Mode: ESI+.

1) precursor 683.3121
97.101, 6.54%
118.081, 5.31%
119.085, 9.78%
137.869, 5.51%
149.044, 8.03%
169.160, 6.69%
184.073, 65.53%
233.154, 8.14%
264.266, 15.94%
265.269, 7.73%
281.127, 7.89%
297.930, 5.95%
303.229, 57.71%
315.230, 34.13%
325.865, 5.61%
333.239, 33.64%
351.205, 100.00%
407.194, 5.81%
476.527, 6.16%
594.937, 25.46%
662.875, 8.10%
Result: Low-mass fragments fit 149.044 C5H9O5+, 119.085 C9H11+, 97.101 C7H13+. tR 27.2 min.

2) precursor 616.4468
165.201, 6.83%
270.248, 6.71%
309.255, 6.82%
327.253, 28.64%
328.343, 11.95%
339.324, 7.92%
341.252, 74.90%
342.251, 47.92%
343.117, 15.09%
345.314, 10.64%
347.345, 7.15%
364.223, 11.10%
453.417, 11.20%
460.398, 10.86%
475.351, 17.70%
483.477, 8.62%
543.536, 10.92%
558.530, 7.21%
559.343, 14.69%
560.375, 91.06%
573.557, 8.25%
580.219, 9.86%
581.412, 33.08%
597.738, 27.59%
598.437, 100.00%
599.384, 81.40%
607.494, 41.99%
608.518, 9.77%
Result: Mass differences fit H2O to 598.437, H2O + NH3 to 581.412. tR 28.8 min.

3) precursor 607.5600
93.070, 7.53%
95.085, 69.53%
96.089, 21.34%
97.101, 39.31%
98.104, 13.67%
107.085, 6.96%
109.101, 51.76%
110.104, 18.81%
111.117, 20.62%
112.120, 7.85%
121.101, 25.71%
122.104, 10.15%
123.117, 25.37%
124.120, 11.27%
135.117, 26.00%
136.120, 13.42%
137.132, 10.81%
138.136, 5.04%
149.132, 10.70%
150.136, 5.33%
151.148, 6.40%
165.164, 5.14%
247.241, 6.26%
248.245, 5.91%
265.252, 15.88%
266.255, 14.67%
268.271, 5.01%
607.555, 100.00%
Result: Low-mass fragments fit 165.164 C12H21+, 151.148 C11H19+, 149.132 C11H17+, 137.132 C10H17+, 135.117 C10H15+, 123.117 C9H15+, 121.101 C9H13+, 111.117 C8H15+, 109.101 C8H13+, 107.085 C8H11+, 97.101 C7H13+, 95.085 C7H11+, 93.070 C7H9+. tR 29.4 min.

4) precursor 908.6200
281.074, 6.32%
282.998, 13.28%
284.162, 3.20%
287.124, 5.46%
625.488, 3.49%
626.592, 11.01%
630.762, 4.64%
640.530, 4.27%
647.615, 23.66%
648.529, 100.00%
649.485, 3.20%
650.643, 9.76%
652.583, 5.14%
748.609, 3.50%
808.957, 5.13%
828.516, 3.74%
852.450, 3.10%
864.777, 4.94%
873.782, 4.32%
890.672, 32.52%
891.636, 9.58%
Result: Tentative composition C47H91NO13P+. tR 30.6 min.
Assigned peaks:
- 650.643 C42H84NO3+
- 648.529 C36H75NO6P+
- 640.530 C34H75NO7P+
- 287.124 C10H24O7P+

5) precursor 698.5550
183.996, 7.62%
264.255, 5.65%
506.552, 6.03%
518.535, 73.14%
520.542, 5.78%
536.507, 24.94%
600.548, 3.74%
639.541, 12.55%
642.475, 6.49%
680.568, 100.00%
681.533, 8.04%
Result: Composition C40H76NO8+; not identified further. A better scan would help confirm this. tR 34.4 min.

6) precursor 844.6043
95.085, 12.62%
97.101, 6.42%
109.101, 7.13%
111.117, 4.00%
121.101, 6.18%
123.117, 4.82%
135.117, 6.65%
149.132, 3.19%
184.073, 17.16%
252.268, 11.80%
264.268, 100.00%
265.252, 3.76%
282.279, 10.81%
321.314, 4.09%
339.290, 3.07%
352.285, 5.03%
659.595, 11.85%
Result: Low-mass fragments fit 135.117 C10H15+, 121.101 C9H13+, 109.101 C8H13+, 97.101 C7H13+, 95.085 C7H11+. tR 34.4 min.

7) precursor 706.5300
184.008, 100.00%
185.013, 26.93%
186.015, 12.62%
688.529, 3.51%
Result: Tentative formulas, best first: C38H78NO6P2+ (88% of fragment height). tR 34.6 min.

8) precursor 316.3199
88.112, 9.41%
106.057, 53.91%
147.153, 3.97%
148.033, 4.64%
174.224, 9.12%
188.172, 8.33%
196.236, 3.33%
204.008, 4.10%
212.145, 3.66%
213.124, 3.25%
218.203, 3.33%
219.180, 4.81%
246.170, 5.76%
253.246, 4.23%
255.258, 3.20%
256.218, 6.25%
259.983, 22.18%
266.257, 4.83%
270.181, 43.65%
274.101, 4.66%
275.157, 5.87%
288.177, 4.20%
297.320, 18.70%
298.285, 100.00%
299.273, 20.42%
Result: Tentative composition C19H42NO2+. A better scan would help confirm this. tR 34.8 min.

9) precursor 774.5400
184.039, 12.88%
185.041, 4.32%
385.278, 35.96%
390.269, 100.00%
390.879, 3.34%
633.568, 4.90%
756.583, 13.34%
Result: Tentative composition C45H77NO7P+. tR 41.1 min.
Assigned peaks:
- 184.039 C11H6NO2+

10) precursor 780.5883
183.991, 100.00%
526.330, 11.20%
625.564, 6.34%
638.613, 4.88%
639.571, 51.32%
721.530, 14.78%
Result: C45H83NO7P+; most likely C45H82NO7P as [M+H]+. No structure assigned. Class: Glycerophospholipids. tR 44.4 min.
Assigned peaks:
- 639.571 C43H75O3+
- 526.330 C28H49NO6P+
- 183.991 C7H5O4P+•

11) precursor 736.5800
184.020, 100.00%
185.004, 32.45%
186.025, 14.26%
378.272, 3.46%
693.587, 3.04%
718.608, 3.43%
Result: Tentative composition C40H83NO8P+. A better scan would help confirm this. tR 45.6 min.

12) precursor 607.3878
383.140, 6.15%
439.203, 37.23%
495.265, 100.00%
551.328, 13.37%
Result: C38H56O4P+; most likely C38H55O4P as [M+H]+. No structure assigned. Class: Organic phosphoric acids and derivatives. tR 47.0 min.
Possible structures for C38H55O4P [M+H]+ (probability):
- CC(C)(C)c1ccc(OP(=O)(Oc2ccc(C(C)(C)C)cc2C(C)(C)C)Oc2ccc(C(C)(C)C)cc2C(C)(C)C)cc1 (in silico), p=0.16
- (2-tert-butylphenyl) bis(2,4-ditert-butylphenyl) phosphate, CC(C)(C)c1ccc(OP(=O)(Oc2ccccc2C(C)(C)C)Oc2ccc(C(C)(C)C)cc2C(C)(C)C)c(C(C)(C)C)c1, p=0.04
- something else, p=0.80
Assigned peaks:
- 551.328 C34H48O4P+ (C4H8 lost)
- 495.265 C30H40O4P+
- 439.203 C26H32O4P+
- 383.140 C22H24O4P+

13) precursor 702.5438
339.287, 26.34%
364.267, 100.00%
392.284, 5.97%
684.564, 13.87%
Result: Tentative composition C39H77NO7P+. A better scan would help confirm this. tR 48.8 min.

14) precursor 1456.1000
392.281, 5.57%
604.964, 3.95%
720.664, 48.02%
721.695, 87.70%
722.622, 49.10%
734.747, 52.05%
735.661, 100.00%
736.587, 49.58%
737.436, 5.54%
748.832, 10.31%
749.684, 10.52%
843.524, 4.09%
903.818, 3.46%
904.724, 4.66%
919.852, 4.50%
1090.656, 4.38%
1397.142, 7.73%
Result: Tentative composition C82H157N2O14P2+. Another ion of the same compound would help confirm this. Much of the strong signal is not assigned to this ion. tR 48.8 min.

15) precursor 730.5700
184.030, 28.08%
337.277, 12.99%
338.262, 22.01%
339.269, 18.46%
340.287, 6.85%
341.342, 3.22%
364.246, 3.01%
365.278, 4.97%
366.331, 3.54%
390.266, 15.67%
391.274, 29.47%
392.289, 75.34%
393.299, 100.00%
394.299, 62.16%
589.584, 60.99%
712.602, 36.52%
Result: Tentative composition C41H81NO7P+. A better scan would help confirm this. tR 49.8 min.
Assigned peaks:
- 393.299 C24H41O4+
- 339.269 C24H35O+
- 337.277 C24H35N+•

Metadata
Organism or sample type: Homo sapiens
Instrument: LTQ Orbitrap Velos
Preparation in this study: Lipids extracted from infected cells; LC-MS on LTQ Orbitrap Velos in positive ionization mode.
This injection: treatment: icSARS-CoV infection; dose: MOI 5; method: lipidomics, positive ionization, LTQ Orbitrap Velos; material: cells; time: 60 h post-infection; strain: 2B4
Data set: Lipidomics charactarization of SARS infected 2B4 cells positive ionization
